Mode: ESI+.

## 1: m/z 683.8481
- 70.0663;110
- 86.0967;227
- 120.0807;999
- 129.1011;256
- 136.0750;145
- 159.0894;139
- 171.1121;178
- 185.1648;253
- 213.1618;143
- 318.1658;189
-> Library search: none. Formula: undetermined. By mass alone: 120.0807 C8H10N+, 86.0967 C5H12N+. Often a marker: 120.0807 (phenylalanine immonium), 86.0967 (leucine or isoleucine immonium); isomers are possible. It comes off at 4.1 min.

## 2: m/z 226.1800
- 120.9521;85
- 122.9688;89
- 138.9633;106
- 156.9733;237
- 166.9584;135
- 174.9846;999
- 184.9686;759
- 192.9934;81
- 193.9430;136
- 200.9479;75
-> Likely inorganic or metal-containing ion. It comes off at 4.5 min.

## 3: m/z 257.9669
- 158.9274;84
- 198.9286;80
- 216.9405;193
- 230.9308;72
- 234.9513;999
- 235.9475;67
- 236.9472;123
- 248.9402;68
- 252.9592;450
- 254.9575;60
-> Likely inorganic or metal-containing ion. It comes off at 3.8 min.

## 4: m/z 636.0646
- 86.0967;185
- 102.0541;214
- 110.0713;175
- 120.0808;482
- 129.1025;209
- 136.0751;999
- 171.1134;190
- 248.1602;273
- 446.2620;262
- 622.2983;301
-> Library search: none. Formula: undetermined. By mass alone: 129.1025 C6H13N2O+, 120.0808 C8H10N+, 102.0541 C4H8NO2+, 86.0967 C5H12N+. Often a marker: 120.0808 (phenylalanine immonium), 86.0967 (leucine or isoleucine immonium); isomers are possible. It comes off at 4.0 min.

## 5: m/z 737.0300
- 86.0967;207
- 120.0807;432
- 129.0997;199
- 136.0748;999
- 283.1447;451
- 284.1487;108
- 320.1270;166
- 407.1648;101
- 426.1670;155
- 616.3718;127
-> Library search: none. Formula: undetermined. By mass alone: 120.0807 C8H10N+, 86.0967 C5H12N+. Often a marker: 120.0807 (phenylalanine immonium), 86.0967 (leucine or isoleucine immonium); isomers are possible. It comes off at 3.8 min.

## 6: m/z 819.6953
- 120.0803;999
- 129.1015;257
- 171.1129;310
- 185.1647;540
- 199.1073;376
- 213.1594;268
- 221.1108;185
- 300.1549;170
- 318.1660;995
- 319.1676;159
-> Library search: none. Formula: undetermined. By mass alone: 120.0803 C8H10N+. Often a marker: 120.0803 (phenylalanine immonium); isomers are possible. It comes off at 4.1 min.

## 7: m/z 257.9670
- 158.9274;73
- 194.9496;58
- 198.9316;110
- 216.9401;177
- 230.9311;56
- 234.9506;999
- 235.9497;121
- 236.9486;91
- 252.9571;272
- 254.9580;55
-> Likely inorganic or metal-containing ion. It comes off at 4.3 min.

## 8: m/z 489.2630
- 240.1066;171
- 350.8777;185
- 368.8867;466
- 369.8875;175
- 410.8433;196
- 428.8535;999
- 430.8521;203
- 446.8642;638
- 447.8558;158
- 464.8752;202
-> Ion formula probably C26H42NaO5S+. Another ion of the same compound would help confirm this. Some main peaks are unassigned, so the spectrum may be mixed. It comes off at 4.3 min.

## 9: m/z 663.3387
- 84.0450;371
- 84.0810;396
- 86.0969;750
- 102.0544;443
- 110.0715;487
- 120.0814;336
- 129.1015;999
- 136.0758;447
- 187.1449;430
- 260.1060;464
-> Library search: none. Formula: undetermined. By mass alone: 136.0758 C8H10NO+, 120.0814 C8H10N+, 102.0544 C4H8NO2+, 86.0969 C5H12N+, 84.0810 C5H10N+, 84.0450 C4H6NO+. Often a marker: 136.0758 (tyrosine immonium), 120.0814 (phenylalanine immonium), 86.0969 (leucine or isoleucine immonium); isomers are possible. It comes off at 3.9 min.

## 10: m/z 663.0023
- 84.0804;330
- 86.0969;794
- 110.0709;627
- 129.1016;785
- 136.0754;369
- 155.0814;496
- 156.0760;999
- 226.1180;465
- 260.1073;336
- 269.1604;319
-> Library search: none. Formula: undetermined. By mass alone: 86.0969 C5H12N+, 84.0804 C5H10N+. Often a marker: 86.0969 (leucine or isoleucine immonium), 84.0804 (lysine or pipecolate immonium); isomers are possible. It comes off at 3.9 min.

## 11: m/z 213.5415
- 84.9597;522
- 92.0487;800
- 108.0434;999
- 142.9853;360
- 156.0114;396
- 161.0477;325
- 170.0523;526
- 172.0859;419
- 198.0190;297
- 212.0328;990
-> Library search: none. Formula: undetermined. It comes off at 3.8 min.

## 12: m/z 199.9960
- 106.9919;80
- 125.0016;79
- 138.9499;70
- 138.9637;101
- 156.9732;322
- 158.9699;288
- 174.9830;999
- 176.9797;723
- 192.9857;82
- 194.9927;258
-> Likely inorganic or metal-containing ion. It comes off at 4.0 min.

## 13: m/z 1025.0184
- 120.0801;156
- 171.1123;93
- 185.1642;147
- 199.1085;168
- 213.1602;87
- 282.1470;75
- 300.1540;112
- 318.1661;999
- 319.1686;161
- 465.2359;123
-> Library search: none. Formula: undetermined. By mass alone: 120.0801 C8H10N+. Often a marker: 120.0801 (phenylalanine immonium); isomers are possible. It comes off at 4.1 min.

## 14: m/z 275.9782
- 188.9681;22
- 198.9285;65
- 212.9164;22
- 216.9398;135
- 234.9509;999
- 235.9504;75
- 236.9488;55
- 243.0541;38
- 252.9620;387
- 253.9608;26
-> Likely inorganic or metal-containing ion. It comes off at 4.5 min.

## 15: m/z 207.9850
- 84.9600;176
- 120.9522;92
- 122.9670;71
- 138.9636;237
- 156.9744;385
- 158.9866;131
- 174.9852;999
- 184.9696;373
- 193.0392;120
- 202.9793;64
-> Likely inorganic or metal-containing ion. It comes off at 4.7 min.

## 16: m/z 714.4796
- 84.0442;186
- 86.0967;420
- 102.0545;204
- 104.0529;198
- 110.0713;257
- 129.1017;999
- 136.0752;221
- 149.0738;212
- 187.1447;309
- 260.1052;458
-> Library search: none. Formula: undetermined. By mass alone: 102.0545 C4H8NO2+, 86.0967 C5H12N+, 84.0442 C4H6NO+. Often a marker: 86.0967 (leucine or isoleucine immonium), 84.0442 (glutamate or glutamine fragment); isomers are possible. It comes off at 4.0 min.

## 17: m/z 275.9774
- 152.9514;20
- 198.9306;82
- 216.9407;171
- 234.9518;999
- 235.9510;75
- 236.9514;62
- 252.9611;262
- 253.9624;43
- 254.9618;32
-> Likely inorganic or metal-containing ion. It comes off at 4.0 min.

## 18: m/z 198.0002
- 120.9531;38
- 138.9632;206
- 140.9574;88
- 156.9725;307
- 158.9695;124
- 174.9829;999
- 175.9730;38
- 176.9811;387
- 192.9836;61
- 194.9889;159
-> Likely inorganic or metal-containing ion. It comes off at 4.0 min.

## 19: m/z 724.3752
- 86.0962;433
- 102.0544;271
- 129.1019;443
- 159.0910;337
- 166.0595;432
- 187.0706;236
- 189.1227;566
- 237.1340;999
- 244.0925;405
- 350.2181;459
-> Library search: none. Formula: undetermined. By mass alone: 159.0910 C10H11N2+, 102.0544 C4H8NO2+, 86.0962 C5H12N+. Often a marker: 159.0910 (tryptophan immonium), 86.0962 (leucine or isoleucine immonium); isomers are possible. It comes off at 3.7 min.

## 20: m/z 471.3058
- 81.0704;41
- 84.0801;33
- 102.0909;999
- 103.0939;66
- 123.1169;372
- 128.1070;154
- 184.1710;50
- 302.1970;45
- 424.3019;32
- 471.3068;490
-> Likely formula C24H42N2O7 ([M+H]+, ion C24H43N2O7+). It comes off at 4.7 min.
Peaks:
- 471.3068 = precursor
- 302.1970 = C15H28NO5+
- 128.1070 = C7H14NO+
- 123.1169 = C9H15+
- 102.0909 = C5H12NO+
- 81.0704 = C6H9+

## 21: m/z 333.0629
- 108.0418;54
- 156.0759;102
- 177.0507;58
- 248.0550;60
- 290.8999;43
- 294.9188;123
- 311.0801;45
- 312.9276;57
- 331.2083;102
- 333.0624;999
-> Composition C12H14N4NaO4S+; not identified further. It comes off at 3.8 min.

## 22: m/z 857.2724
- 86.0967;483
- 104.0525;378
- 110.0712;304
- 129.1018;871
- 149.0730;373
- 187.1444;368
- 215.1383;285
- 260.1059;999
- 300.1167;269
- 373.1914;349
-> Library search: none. Formula: undetermined. By mass alone: 86.0967 C5H12N+. Often a marker: 86.0967 (leucine or isoleucine immonium); isomers are possible. It comes off at 4.0 min.

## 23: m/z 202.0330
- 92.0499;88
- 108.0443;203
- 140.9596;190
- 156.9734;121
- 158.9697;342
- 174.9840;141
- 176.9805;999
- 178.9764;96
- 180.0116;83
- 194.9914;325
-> Likely inorganic or metal-containing ion. It comes off at 3.8 min.

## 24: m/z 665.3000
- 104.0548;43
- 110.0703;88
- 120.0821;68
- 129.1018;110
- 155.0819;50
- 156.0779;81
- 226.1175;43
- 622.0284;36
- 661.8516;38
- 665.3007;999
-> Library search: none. Formula: undetermined. By mass alone: 110.0703 C5H8N3+. Often a marker: 110.0703 (histidine immonium); isomers are possible. It comes off at 4.0 min.

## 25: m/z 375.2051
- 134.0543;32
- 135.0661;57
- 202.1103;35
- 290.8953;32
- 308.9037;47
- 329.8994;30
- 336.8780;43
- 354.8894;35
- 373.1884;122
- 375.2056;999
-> Ion formula probably C24H27N2O2+. This scan alone may not settle the call. It comes off at 4.7 min.

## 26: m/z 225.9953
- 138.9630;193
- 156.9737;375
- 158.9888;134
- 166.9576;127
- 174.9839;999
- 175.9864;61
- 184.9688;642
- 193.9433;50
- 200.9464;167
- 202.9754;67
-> Likely inorganic or metal-containing ion. It comes off at 4.5 min.

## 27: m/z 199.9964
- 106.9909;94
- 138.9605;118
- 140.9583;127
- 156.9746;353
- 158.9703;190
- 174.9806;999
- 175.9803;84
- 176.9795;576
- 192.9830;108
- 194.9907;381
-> Likely inorganic or metal-containing ion. It comes off at 4.4 min.

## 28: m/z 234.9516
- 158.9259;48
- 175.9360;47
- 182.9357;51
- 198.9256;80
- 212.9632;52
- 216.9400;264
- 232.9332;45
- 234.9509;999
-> Likely inorganic or metal-containing ion. It comes off at 4.0 min.

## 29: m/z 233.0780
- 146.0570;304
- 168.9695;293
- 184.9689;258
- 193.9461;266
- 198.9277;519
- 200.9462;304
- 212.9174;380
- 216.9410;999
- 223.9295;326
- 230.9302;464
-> Likely inorganic or metal-containing ion. It comes off at 3.7 min.

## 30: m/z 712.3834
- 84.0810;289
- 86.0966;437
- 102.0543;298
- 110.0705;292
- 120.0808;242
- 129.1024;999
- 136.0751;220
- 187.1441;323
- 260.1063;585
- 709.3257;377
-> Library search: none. Formula: undetermined. By mass alone: 129.1024 C6H13N2O+, 120.0808 C8H10N+, 110.0705 C5H8N3+, 102.0543 C4H8NO2+, 86.0966 C5H12N+, 84.0810 C5H10N+. Often a marker: 120.0808 (phenylalanine immonium), 110.0705 (histidine immonium), 86.0966 (leucine or isoleucine immonium); isomers are possible. It comes off at 4.0 min.

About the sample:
Sample origin: Mus musculus
Mass spectrometer: impact
Preparation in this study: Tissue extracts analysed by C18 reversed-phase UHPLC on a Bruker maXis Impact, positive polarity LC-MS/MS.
Sample: treatment: Candida colonization; material: uterus; method: C18 RP-UHPLC positive maXis Impact
Repository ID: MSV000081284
